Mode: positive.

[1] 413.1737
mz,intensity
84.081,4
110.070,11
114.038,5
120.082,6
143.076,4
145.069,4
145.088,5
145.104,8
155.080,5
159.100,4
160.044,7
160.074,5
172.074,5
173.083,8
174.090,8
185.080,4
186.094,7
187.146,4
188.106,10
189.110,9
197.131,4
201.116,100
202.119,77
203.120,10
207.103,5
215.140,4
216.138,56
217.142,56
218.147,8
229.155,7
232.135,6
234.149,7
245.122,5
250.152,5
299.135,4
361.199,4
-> Ion formula probably C19H29N2O6S+. A better scan would help confirm this. Estimated probability 0.78. RT 118 s.

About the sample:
Sample origin: Mus musculus
MS platform: impact
Sample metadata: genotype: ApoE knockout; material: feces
Title: ApoE-Knockout Mice Hypoxia Antibiotics
Tags: Fecal, Mouse, Hypoxia
Accession: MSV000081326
